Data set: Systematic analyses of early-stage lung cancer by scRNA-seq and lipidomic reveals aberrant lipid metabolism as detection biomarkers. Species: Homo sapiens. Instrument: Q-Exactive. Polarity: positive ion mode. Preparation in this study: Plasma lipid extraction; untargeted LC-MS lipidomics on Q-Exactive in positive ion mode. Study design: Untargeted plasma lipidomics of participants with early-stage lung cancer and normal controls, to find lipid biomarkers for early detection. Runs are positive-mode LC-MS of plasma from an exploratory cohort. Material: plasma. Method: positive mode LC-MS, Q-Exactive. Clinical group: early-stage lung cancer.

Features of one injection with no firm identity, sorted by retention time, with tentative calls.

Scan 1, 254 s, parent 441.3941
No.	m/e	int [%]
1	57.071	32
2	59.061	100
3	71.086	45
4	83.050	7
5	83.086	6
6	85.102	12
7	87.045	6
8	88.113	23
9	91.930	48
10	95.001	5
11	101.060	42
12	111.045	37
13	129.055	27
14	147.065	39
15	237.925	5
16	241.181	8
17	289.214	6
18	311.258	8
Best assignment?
Ion C27H53O4+, likely [M+H]+ of C27H52O4; structure open. Likely class: Fatty Acyls.
Annotated peaks: 57.071 = C4H9+ | 71.086 = C5H11+ | 83.050 = C5H7O+ | 83.086 = C6H11+ | 85.102 = C6H13+ | 87.045 = C4H7O2+ | 101.060 = C5H9O2+ | 111.045 = C6H7O2+ | 129.055 = C6H9O3+ | 147.065 = C6H11O4+ | 241.181 = C14H25O3+ | 311.258 = C19H35O3+
Ranked candidates for C27H52O4 [M+H]+: CCCCCCCCCCCCCOC(=O)CCCCC(=O)OCCCCCCCC (in silico): 14% | something else: 86%

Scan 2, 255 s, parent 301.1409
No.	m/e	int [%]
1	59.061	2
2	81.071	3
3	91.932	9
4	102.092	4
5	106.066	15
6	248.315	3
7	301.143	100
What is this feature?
Low-mass fragments fit 106.066 C7H8N+, 81.071 C6H9+, 59.061 C2H7N2+.

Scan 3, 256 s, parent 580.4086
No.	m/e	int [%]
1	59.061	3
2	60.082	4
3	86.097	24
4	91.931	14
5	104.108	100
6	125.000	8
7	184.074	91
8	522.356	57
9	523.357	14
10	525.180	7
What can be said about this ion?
Tentative composition C28H59N3O7P+.
Annotated peaks: 86.097 = C5H12N+ | 104.108 = C5H14NO+ | 522.356 = C26H53NO7P+ loss of C2H6N2

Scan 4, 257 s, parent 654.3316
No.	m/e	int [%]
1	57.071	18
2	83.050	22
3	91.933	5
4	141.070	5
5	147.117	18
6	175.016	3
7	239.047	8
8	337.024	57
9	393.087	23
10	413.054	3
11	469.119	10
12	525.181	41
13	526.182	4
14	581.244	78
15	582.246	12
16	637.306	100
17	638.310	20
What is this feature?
[M+NH4]+ of C33H50O8P2; best candidate, uncertain: CC(C)(C)c1ccc(OP2(=O)OCC3(CO2)COP(=O)(Oc2ccc(C(C)(C)C)cc2C(C)(C)C)OC3)c(C(C)(C)C)c1.
Annotated peaks: 57.071 = C4H9+ | 83.050 = C5H7O+ | 141.070 = C11H9+ | 147.117 = C11H15+ | 393.087 = C15H23O8P2+ | 469.119 = C21H27O8P2+ | 525.181 = C25H35O8P2+ | 581.244 = C29H43O8P2+ loss of C4H11N | 637.306 = C33H51O8P2+ loss of NH3
Ranked candidates for C33H50O8P2 [M+NH4]+: CC(C)(C)c1ccc(OP2(=O)OCC3(CO2)COP(=O)(Oc2ccc(C(C)(C)C)cc2C(C)(C)C)OC3)c(C(C)(C)C)c1: 50% | something else: 50%

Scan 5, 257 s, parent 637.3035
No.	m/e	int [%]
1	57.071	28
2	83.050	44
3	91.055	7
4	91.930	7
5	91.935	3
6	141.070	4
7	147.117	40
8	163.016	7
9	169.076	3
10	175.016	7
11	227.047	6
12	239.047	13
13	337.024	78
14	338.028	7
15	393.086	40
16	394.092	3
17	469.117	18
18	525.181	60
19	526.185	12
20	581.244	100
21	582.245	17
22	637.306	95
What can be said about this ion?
Tentative composition C33H51O8P2+.
Annotated peaks: 57.071 = C4H9+ | 83.050 = C5H7O+ | 91.055 = C7H7+ | 147.117 = C11H15+ | 163.016 = C5H8O4P+ | 175.016 = C6H8O4P+ | 227.047 = C10H12O4P+ | 393.086 = C15H23O8P2+ | 469.117 = C21H27O8P2+ | 525.181 = C25H35O8P2+ | 581.244 = C29H43O8P2+ loss of C4H8 | 637.306 = C33H51O8P2+ precursor

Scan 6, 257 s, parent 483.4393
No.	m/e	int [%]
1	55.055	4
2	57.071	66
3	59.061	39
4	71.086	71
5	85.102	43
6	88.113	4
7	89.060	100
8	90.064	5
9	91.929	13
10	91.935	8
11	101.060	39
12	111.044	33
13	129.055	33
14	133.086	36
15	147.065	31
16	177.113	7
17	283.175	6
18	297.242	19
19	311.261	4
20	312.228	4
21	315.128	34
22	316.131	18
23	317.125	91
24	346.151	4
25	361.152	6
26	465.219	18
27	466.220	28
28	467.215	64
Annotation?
Tentative composition C30H59O4+. Likely class: Fatty Acyls.
Annotated peaks: 57.071 = C4H9+ | 71.086 = C5H11+ | 85.102 = C6H13+ | 101.060 = C5H9O2+ | 111.044 = C6H7O2+ | 129.055 = C6H9O3+ | 147.065 = C6H11O4+ | 297.242 = C18H33O3+ | 311.261 = C19H35O3+
Ranked candidates for C30H58O4 [M+H]+: didodecyl hexanedioate, CCCCCCCCCCCCOC(=O)CCCCC(=O)OCCCCCCCCCCCC: 5% | bis(10-methylundecyl) hexanedioate, CC(C)CCCCCCCCCOC(=O)CCCCC(=O)OCCCCCCCCCC(C)C: 5% | something else: 90%

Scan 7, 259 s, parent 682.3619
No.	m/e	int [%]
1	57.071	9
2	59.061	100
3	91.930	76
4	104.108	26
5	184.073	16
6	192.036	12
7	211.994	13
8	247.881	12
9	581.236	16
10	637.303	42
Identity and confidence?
Losses from the precursor: C2H7N to 637.303. Low-mass fragments fit 104.108 C5H14NO+, 59.061 C2H7N2+, 57.071 C4H9+.

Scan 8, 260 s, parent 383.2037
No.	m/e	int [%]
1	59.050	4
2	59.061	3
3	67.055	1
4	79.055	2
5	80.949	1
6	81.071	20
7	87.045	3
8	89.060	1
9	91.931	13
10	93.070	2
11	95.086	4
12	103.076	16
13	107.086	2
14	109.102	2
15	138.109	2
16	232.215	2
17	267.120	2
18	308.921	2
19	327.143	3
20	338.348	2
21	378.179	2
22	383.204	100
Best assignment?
[M+Na]+ of C18H32O7; best candidate, uncertain: Tributyl citrate, CCCCOC(=O)CC(O)(CC(=O)OCCCC)C(=O)OCCCC. Another ion of the same compound would help confirm this.
Annotated peaks: 59.050 = C3H7O+ | 67.055 = C5H7+ | 79.055 = C6H7+ | 81.071 = C6H9+ | 87.045 = C4H7O2+ | 89.060 = C4H9O2+ | 93.070 = C7H9+ | 95.086 = C7H11+ | 103.076 = C5H11O2+ | 107.086 = C8H11+ | 109.102 = C8H13+ | 267.120 = C12H20NaO5+ | 327.143 = C14H24NaO7+ loss of C4H8 | 383.204 = C18H32NaO7+ precursor
